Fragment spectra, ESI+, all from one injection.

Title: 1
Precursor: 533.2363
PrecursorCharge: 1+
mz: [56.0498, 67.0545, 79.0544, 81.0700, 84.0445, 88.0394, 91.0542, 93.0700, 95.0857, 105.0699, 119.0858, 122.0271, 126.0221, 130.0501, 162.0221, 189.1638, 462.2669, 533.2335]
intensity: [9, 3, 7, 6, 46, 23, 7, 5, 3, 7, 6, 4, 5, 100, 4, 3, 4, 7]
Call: Low-mass fragments fit 130.0501 C5H8NO3+, 105.0699 C8H9+, 91.0542 C7H7+, 88.0394 C3H6NO2+, 84.0445 C4H6NO+, 81.0700 C6H9+, 79.0544 C6H7+, 56.0498 C3H6N+. Possible markers: 84.0445 (glutamate or glutamine fragment). Formula: undetermined. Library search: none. RT = 6.2 min

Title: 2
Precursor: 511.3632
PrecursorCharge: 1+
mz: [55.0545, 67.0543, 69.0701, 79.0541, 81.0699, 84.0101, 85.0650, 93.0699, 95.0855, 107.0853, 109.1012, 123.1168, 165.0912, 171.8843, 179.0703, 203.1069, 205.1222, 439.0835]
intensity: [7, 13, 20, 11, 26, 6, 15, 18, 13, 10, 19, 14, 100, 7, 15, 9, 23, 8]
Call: Ion C29H51O7+, likely [M+H]+ of C29H50O7; structure open. Class: Prenol lipids. Confidence 0.76. RT = 6.4 min

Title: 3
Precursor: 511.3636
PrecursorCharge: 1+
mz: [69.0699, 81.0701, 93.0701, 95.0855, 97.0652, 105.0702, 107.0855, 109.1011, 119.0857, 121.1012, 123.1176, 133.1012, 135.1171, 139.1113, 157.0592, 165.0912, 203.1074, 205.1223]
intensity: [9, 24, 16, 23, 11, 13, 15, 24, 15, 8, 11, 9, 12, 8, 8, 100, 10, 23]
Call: Tentative composition C29H51O7+. This scan alone may not settle the call. Confidence 0.76. RT = 6.2 min

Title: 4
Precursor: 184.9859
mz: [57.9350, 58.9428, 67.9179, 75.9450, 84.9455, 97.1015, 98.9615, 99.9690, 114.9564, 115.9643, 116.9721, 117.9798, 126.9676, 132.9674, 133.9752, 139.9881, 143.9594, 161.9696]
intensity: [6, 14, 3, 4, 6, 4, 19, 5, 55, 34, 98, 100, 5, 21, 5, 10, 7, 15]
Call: Likely inorganic or metal-containing ion. Confidence 0.80. RT = 6.4 min

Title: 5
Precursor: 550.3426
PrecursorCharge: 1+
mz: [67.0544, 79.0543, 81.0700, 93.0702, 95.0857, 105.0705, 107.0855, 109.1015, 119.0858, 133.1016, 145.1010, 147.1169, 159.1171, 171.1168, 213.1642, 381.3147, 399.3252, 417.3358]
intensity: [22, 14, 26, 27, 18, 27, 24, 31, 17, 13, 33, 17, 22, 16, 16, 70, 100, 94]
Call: The ion is C27H52NO8S+. Class: Steroids and steroid derivatives. Confidence 0.99. RT = 6.1 min

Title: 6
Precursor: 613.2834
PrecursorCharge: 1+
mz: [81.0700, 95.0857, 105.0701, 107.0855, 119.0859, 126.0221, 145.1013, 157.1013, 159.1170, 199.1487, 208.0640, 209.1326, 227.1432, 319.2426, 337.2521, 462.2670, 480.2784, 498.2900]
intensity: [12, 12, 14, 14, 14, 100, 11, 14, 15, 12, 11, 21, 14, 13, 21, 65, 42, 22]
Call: [M+NH4]+ of C26H45NO10S2; a weak lead is 3-Sulfocholyltaurine, CC(CCC(=O)NCCS(=O)(=O)O)C1CCC2C3C(O)CC4CC(OS(=O)(=O)O)CCC4(C)C3CC(O)C12C or something close to it. Class: Steroids and steroid derivatives. Confidence 0.52. RT = 6.2 min.
Ranked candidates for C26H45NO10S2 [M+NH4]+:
- 26% 3-Sulfocholyltaurine, CC(CCC(=O)NCCS(=O)(=O)O)C1CCC2C3C(O)CC4CC(OS(=O)(=O)O)CCC4(C)C3CC(O)C12C
- 16% CC(CCC(=O)NCCS(=O)(=O)O)C1CCC2C3C(OS(=O)(=O)O)CC4CC(O)CCC4(C)C3CC(O)C12C
- 58% none of these

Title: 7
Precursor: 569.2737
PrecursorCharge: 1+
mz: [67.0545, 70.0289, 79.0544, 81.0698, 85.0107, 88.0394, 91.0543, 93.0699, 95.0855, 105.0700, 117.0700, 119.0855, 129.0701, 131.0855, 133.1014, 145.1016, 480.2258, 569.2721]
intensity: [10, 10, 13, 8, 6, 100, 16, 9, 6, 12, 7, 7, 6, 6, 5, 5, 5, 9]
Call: Ion C28H45N2O6S2+, likely [M+H]+ of C28H44N2O6S2; structure open. Confidence 0.78. RT = 6.2 min

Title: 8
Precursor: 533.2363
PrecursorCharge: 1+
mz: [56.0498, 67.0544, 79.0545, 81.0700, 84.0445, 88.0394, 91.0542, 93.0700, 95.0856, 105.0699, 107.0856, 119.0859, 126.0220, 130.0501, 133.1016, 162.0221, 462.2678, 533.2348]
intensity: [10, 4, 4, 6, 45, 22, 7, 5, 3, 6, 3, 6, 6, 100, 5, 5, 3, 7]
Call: Low-mass fragments fit 130.0501 C5H8NO3+, 119.0859 C9H11+, 105.0699 C8H9+, 91.0542 C7H7+, 88.0394 C3H6NO2+, 84.0445 C4H6NO+, 81.0700 C6H9+, 56.0498 C3H6N+. Possible markers: 84.0445 (glutamate or glutamine fragment). Formula: undetermined. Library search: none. RT = 6.2 min

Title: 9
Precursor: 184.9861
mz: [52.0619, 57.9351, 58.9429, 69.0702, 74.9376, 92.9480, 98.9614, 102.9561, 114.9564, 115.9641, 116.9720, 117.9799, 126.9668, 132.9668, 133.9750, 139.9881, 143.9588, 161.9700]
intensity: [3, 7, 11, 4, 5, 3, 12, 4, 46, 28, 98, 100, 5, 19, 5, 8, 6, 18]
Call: Likely inorganic or metal-containing ion. Confidence 0.80. RT = 6.3 min

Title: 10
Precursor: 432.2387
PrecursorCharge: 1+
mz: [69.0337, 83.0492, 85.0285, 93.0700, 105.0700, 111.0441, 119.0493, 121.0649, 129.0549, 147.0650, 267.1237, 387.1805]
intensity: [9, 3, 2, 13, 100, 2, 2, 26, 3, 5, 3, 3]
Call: Tentative composition C24H34NO6+. Confidence 0.85. RT = 6.2 min

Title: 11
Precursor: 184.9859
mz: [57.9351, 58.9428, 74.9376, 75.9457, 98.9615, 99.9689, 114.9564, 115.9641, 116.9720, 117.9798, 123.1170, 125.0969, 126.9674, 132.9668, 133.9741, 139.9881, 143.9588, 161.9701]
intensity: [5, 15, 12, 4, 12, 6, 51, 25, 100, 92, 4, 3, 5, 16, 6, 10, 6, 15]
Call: Likely inorganic or metal-containing ion. Confidence 0.80. RT = 6.1 min

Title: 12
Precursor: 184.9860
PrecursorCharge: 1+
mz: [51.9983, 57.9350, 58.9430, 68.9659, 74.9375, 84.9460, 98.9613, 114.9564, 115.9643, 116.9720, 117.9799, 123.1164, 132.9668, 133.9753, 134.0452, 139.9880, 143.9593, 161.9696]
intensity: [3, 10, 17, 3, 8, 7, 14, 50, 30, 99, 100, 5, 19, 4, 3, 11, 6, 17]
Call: Likely inorganic or metal-containing ion. Confidence 0.80. RT = 6.3 min

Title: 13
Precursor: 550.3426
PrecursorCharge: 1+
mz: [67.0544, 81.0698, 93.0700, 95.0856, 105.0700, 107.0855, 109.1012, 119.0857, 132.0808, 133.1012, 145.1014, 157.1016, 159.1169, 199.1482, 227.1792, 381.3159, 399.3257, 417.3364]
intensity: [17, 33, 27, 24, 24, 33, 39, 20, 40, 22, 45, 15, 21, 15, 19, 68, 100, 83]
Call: The ion is C27H52NO8S+. Class: Steroids and steroid derivatives. Confidence 0.99. RT = 6.2 min

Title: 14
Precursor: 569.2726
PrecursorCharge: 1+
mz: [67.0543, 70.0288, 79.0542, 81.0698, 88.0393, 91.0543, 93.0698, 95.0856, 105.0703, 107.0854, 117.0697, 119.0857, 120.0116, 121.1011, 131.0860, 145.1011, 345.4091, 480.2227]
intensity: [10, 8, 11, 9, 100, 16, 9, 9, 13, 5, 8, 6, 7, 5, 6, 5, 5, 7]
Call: Ion C28H45N2O6S2+, likely [M+H]+ of C28H44N2O6S2; structure open. Confidence 0.77. RT = 6.4 min

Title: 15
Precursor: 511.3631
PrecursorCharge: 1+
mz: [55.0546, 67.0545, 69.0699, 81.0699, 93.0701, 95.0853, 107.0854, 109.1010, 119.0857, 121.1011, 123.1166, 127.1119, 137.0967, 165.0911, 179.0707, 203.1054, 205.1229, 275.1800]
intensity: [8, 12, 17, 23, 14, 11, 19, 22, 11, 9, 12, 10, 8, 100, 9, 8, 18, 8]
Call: Ion C29H51O7+, likely [M+H]+ of C29H50O7; structure open. Class: Prenol lipids. Confidence 0.77. RT = 6.3 min

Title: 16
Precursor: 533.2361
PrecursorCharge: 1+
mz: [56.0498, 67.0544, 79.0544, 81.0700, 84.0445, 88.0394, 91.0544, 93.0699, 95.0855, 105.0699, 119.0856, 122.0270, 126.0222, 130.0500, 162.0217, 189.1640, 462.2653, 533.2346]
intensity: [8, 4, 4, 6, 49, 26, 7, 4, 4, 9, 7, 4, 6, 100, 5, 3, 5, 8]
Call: Low-mass fragments fit 130.0500 C5H8NO3+, 119.0856 C9H11+, 105.0699 C8H9+, 91.0544 C7H7+, 88.0394 C3H6NO2+, 84.0445 C4H6NO+, 81.0700 C6H9+, 56.0498 C3H6N+. Possible markers: 84.0445 (glutamate or glutamine fragment). Formula: undetermined. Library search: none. RT = 6.3 min

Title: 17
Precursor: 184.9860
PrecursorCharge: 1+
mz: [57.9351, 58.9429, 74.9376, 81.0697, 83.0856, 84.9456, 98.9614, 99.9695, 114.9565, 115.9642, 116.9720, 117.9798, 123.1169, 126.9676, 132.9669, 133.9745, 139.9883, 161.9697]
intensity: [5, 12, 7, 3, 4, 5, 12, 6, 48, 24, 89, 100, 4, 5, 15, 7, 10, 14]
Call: Likely inorganic or metal-containing ion. Confidence 0.80. RT = 6.2 min

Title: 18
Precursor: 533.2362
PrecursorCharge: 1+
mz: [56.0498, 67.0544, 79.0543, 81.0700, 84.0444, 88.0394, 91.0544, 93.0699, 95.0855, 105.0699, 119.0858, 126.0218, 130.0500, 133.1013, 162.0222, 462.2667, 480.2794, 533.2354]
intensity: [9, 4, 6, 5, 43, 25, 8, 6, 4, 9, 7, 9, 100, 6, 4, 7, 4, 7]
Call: Low-mass fragments fit 130.0500 C5H8NO3+, 119.0858 C9H11+, 105.0699 C8H9+, 91.0544 C7H7+, 88.0394 C3H6NO2+, 84.0444 C4H6NO+, 79.0543 C6H7+, 56.0498 C3H6N+. Possible markers: 84.0444 (glutamate or glutamine fragment). Tentative formulas, best first: C23H37N2O12+, score 0.11. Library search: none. RT = 6.4 min

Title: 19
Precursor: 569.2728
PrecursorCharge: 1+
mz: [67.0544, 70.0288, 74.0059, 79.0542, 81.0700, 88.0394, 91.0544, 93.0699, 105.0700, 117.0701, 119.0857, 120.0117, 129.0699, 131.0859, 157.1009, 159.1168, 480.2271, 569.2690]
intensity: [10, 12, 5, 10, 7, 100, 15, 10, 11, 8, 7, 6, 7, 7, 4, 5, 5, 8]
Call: Ion C28H45N2O6S2+, likely [M+H]+ of C28H44N2O6S2; structure open. Confidence 0.77. RT = 6.2 min

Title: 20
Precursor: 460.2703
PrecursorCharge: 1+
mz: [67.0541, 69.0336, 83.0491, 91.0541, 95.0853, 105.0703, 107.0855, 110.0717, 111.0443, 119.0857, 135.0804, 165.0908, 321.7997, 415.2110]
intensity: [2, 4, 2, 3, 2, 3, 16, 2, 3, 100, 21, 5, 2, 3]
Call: Low-mass fragments fit 135.0804 C9H11O+, 119.0857 C9H11+, 107.0855 C8H11+. Tentative formulas, best first: C26H38NO6+, score 0.80. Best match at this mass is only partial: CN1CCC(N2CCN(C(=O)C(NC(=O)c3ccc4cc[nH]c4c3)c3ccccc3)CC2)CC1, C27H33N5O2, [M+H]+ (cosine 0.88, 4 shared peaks). RT = 6.4 min

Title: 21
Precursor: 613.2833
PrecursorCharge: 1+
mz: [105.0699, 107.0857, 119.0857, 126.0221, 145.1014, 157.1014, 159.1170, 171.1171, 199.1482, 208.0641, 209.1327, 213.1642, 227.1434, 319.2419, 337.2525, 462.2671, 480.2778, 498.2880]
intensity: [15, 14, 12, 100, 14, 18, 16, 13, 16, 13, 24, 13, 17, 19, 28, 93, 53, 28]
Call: [M+NH4]+ of C26H45NO10S2; a weak lead is 3-Sulfocholyltaurine, CC(CCC(=O)NCCS(=O)(=O)O)C1CCC2C3C(O)CC4CC(OS(=O)(=O)O)CCC4(C)C3CC(O)C12C or something close to it. Class: Steroids and steroid derivatives. Confidence 0.52. RT = 6.3 min.
Ranked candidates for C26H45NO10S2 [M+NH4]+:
- 26% 3-Sulfocholyltaurine, CC(CCC(=O)NCCS(=O)(=O)O)C1CCC2C3C(O)CC4CC(OS(=O)(=O)O)CCC4(C)C3CC(O)C12C
- 16% CC(CCC(=O)NCCS(=O)(=O)O)C1CCC2C3C(OS(=O)(=O)O)CC4CC(O)CCC4(C)C3CC(O)C12C
- 58% none of these

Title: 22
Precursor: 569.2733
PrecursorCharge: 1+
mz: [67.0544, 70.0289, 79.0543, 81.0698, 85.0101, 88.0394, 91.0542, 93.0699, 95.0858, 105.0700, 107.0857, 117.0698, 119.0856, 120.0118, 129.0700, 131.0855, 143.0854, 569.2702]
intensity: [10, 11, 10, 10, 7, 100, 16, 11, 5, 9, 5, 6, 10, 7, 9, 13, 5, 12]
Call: Ion C28H45N2O6S2+, likely [M+H]+ of C28H44N2O6S2; structure open. Confidence 0.77. RT = 6.3 min

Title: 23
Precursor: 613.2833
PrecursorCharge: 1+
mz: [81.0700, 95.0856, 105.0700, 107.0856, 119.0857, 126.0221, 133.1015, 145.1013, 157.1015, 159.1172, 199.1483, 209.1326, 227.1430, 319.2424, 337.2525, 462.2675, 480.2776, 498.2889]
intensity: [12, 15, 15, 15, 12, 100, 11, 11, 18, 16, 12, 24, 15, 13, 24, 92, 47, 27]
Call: [M+NH4]+ of C26H45NO10S2; a weak lead is 3-Sulfocholyltaurine, CC(CCC(=O)NCCS(=O)(=O)O)C1CCC2C3C(O)CC4CC(OS(=O)(=O)O)CCC4(C)C3CC(O)C12C or something close to it. Class: Steroids and steroid derivatives. Confidence 0.52. RT = 6.2 min.
Ranked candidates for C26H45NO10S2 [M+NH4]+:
- 26% 3-Sulfocholyltaurine, CC(CCC(=O)NCCS(=O)(=O)O)C1CCC2C3C(O)CC4CC(OS(=O)(=O)O)CCC4(C)C3CC(O)C12C
- 16% CC(CCC(=O)NCCS(=O)(=O)O)C1CCC2C3C(OS(=O)(=O)O)CC4CC(O)CCC4(C)C3CC(O)C12C
- 58% none of these

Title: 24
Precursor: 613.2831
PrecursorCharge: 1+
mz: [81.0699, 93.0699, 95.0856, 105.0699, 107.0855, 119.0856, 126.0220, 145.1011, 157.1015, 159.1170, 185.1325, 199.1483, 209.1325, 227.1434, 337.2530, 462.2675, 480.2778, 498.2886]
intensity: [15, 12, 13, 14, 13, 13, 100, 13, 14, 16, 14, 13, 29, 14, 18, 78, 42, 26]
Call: [M+NH4]+ of C26H45NO10S2; a weak lead is 3-Sulfocholyltaurine, CC(CCC(=O)NCCS(=O)(=O)O)C1CCC2C3C(O)CC4CC(OS(=O)(=O)O)CCC4(C)C3CC(O)C12C or something close to it. Class: Steroids and steroid derivatives. Confidence 0.52. RT = 6.4 min.
Ranked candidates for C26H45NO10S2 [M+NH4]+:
- 26% 3-Sulfocholyltaurine, CC(CCC(=O)NCCS(=O)(=O)O)C1CCC2C3C(O)CC4CC(OS(=O)(=O)O)CCC4(C)C3CC(O)C12C
- 16% CC(CCC(=O)NCCS(=O)(=O)O)C1CCC2C3C(OS(=O)(=O)O)CC4CC(O)CCC4(C)C3CC(O)C12C
- 58% none of these

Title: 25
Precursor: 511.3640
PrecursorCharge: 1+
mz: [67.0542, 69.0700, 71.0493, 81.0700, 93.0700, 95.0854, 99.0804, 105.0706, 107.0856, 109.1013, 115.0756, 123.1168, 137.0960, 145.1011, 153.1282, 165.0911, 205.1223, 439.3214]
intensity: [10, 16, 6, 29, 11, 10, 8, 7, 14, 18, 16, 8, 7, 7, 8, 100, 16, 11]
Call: Ion C29H51O7+, likely [M+H]+ of C29H50O7; structure open. Confidence 0.73. RT = 6.3 min.
Ranked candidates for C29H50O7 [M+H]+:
- 12% CC1=C(C)C(=O)C(CCC(C)(O)CCCC(C)(O)CCCC(C)(O)CCC(O)C(C)(C)O)=C(C)C1=O (in silico)
- 88% none of these

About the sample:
Organism: Mus musculus
Mass spectrometer: Q Exactive
Dataset: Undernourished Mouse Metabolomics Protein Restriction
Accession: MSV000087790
